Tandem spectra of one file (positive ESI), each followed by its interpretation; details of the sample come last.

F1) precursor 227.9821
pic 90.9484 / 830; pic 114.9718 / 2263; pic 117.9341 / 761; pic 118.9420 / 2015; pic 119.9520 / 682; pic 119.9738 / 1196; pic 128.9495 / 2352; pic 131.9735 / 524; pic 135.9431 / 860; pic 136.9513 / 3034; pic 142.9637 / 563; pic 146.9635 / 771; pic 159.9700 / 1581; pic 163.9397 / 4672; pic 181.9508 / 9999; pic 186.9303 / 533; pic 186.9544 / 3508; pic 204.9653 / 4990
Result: Likely inorganic or metal-containing ion. Estimated probability 0.80. tR 10.6 min.

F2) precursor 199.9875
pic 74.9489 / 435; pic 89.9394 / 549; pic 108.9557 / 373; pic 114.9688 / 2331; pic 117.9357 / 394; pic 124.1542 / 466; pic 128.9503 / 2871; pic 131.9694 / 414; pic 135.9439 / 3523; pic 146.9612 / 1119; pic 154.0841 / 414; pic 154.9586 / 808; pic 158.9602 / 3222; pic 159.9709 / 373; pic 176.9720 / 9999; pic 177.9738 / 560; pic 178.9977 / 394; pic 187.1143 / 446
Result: Likely inorganic or metal-containing ion. Estimated probability 0.80. tR 10.6 min.

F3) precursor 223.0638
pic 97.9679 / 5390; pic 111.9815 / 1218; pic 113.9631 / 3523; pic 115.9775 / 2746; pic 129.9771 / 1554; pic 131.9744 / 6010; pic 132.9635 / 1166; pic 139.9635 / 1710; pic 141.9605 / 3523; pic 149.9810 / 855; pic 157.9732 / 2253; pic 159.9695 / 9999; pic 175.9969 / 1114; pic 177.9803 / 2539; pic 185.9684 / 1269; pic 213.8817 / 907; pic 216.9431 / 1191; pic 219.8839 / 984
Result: Likely inorganic or metal-containing ion. Estimated probability 0.80. tR 10.7 min.

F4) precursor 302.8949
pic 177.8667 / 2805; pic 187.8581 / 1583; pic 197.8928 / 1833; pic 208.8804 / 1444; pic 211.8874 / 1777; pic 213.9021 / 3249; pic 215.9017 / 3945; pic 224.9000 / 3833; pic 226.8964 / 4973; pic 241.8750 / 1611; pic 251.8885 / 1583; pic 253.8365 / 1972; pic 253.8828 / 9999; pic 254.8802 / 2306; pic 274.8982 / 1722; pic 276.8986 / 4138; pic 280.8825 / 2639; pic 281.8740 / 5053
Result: Likely inorganic or metal-containing ion. Estimated probability 0.65. tR 10.7 min.

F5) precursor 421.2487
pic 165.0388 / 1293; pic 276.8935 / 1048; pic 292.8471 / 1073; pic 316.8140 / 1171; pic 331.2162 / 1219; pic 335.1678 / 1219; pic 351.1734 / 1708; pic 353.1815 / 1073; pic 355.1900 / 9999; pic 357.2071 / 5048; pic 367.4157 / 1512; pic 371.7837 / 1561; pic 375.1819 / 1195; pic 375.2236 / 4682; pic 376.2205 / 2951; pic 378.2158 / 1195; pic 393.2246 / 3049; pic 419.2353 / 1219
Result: Ion formula probably C26H33N2O3+. tR 10.8 min.

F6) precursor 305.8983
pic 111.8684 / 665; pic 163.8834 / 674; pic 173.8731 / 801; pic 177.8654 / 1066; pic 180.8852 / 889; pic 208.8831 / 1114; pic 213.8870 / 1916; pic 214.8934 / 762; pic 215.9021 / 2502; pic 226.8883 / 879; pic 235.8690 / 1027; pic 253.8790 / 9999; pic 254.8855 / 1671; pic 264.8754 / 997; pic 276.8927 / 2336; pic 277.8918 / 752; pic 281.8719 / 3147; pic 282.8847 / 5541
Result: Likely inorganic or metal-containing ion. Estimated probability 0.80. tR 10.9 min.

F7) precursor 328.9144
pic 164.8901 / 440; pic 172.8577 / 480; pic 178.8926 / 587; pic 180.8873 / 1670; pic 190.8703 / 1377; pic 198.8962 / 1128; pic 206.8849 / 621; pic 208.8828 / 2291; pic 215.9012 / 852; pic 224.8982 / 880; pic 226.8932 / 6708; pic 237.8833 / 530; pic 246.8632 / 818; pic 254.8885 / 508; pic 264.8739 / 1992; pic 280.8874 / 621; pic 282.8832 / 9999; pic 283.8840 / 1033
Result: Likely inorganic or metal-containing ion. Estimated probability 0.80. tR 10.9 min.

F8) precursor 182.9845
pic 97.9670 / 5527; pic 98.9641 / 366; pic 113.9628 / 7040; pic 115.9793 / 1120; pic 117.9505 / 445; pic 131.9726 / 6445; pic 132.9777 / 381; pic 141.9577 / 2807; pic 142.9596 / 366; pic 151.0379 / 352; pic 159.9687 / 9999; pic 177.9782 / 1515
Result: Likely inorganic or metal-containing ion. Estimated probability 0.80. tR 10.9 min.

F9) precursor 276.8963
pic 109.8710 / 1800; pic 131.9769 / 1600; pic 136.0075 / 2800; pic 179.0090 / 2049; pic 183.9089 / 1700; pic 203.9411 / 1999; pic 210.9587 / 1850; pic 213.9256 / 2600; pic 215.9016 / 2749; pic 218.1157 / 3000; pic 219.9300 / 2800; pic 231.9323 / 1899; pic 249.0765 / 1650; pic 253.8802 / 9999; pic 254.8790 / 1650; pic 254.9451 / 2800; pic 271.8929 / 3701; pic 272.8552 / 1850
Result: Likely inorganic or metal-containing ion. Estimated probability 0.65. tR 11.0 min.

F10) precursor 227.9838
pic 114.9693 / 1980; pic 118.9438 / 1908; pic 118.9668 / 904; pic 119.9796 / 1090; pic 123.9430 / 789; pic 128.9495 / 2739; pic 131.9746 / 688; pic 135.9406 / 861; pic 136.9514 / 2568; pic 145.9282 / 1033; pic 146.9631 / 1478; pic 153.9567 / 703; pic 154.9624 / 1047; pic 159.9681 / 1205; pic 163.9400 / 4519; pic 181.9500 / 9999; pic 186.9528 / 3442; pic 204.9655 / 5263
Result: Likely inorganic or metal-containing ion. Estimated probability 0.80. tR 11.1 min.

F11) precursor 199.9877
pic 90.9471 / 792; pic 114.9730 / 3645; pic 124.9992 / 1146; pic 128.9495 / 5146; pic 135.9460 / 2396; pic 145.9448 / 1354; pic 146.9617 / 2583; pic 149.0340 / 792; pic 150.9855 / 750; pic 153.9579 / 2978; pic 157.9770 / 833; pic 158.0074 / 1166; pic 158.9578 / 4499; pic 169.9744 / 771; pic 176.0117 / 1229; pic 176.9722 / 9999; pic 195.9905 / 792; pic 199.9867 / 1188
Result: Likely inorganic or metal-containing ion. Estimated probability 0.80. tR 11.1 min.

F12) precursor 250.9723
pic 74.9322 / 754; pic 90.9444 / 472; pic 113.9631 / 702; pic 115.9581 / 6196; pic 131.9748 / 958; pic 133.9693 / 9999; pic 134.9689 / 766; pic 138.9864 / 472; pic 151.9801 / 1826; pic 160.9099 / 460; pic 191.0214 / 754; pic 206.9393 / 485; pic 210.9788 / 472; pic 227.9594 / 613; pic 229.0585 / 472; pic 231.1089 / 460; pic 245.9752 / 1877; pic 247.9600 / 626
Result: Likely inorganic or metal-containing ion. Estimated probability 0.80. tR 11.3 min.

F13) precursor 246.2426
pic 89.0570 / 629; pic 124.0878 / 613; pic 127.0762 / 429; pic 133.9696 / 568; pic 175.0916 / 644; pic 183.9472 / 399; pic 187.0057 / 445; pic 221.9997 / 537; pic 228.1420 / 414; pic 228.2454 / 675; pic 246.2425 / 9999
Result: Ion formula probably C14H32NO2+. This scan alone may not settle the call. tR 11.5 min.

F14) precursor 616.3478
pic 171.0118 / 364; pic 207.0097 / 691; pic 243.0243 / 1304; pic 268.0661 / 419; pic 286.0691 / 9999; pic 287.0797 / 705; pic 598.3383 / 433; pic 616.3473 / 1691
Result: Ion C27H55NO12P+, likely [M+H]+ of C27H54NO12P; structure open. Estimated probability 0.74. tR 11.5 min.
Peaks: 616.3473 C27H55NO12P+ precursor; 286.0691 C15H12NO5+; 268.0661 C8H14NO9+; 243.0243 C6H12O8P+

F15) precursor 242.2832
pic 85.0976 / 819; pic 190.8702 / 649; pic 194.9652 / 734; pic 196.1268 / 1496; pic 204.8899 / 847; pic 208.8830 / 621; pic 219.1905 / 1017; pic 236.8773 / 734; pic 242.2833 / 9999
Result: Ion formula probably C16H36N+. This scan alone may not settle the call. tR 11.6 min.

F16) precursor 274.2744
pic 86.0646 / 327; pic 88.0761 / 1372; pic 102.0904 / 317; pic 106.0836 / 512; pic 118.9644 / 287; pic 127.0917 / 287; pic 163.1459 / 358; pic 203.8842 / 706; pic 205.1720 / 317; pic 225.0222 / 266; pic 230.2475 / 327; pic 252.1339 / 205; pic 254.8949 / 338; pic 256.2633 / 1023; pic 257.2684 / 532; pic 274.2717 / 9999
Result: [M+H]+ of C16H35NO2; a weak lead is Lauryldiethanolamine, CCCCCCCCCCCCN(CCO)CCO or something close to it. tR 11.6 min.

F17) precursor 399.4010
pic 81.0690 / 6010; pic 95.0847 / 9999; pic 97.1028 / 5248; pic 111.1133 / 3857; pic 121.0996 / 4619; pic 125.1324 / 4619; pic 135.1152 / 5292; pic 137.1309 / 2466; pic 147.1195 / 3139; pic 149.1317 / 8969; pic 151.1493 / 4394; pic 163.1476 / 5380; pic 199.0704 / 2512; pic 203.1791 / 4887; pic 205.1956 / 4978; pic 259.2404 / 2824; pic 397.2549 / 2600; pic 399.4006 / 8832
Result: Small ions: 163.1476 C12H19+, 149.1317 C11H17+, 137.1309 C10H17+, 125.1324 C9H17+, 95.0847 C7H11+, 81.0690 C6H9+. Formula: undetermined. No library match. tR 11.7 min.

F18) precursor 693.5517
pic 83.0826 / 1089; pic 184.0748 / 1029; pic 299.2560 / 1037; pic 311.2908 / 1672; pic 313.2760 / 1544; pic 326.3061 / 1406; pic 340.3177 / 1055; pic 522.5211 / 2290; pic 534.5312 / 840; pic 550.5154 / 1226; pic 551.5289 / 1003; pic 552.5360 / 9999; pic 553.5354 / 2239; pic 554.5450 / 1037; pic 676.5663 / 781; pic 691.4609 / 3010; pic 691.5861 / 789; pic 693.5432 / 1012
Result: Ion formula probably C37H78N2O7P+. Estimated probability 0.75. tR 12.0 min.
Peaks: 693.5432 C37H78N2O7P+ precursor; 554.5450 C35H72NO3+; 550.5154 C35H68NO3+; 522.5211 C34H68NO2+; 340.3177 C21H42NO2+; 299.2560 C18H35O3+; 184.0748 C12H10NO+

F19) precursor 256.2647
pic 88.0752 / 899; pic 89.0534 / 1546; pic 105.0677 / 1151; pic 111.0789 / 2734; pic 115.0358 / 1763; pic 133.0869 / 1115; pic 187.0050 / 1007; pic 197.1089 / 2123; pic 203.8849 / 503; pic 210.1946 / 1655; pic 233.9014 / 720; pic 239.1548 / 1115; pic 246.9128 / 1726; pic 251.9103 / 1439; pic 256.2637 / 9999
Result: Ion formula probably C16H34NO+. This scan alone may not settle the call. tR 12.1 min.

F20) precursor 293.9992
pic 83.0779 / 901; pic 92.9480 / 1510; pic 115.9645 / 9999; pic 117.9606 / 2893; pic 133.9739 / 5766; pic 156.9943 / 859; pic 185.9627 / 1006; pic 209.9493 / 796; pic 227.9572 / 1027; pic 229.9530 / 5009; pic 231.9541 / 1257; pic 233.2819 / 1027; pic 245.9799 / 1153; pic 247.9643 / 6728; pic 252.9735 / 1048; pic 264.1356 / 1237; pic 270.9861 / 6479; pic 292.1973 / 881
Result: Likely inorganic or metal-containing ion. Estimated probability 0.65. tR 12.6 min.

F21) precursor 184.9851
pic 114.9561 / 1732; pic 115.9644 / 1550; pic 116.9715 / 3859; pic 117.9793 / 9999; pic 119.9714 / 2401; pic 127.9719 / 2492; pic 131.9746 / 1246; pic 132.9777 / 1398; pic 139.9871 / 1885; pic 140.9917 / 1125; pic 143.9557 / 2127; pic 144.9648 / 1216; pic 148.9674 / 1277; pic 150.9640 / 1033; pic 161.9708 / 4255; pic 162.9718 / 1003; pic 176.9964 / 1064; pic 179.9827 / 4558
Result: Likely inorganic or metal-containing ion. Estimated probability 0.80. tR 12.6 min.

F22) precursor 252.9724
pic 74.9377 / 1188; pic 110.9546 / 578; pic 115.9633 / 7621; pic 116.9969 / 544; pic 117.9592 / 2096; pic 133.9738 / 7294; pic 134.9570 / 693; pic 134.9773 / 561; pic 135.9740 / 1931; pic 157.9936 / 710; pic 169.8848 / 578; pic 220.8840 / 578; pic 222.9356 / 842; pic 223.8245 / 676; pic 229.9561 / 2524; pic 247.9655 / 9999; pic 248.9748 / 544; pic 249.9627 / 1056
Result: Likely inorganic or metal-containing ion. Estimated probability 0.80. tR 12.6 min.

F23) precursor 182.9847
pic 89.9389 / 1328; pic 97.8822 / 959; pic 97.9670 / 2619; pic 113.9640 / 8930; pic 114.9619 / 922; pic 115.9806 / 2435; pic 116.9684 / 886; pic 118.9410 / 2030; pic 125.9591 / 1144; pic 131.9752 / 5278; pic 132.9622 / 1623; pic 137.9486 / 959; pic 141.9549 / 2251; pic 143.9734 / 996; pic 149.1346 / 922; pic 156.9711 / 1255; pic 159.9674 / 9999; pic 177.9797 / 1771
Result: Likely inorganic or metal-containing ion. Estimated probability 0.80. tR 12.9 min.

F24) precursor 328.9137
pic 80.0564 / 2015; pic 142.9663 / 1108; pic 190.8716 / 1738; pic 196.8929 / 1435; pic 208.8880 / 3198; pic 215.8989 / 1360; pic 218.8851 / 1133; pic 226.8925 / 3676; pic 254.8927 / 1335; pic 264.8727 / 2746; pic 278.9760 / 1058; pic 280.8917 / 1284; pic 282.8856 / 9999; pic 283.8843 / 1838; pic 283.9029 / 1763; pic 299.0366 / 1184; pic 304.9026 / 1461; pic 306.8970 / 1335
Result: Likely inorganic or metal-containing ion. Estimated probability 0.65. tR 12.9 min.

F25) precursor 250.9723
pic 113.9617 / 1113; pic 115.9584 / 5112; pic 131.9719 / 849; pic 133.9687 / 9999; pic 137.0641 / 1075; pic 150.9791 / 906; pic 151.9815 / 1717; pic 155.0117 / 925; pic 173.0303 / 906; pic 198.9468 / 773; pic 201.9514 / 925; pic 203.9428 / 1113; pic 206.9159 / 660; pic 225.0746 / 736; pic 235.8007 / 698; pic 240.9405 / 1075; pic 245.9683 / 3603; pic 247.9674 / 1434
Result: Likely inorganic or metal-containing ion. Estimated probability 0.65. tR 12.9 min.

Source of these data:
Sample origin: Homo sapiens
Instrument: maXis
Sample: method: maXis QTOF LC-MS
Data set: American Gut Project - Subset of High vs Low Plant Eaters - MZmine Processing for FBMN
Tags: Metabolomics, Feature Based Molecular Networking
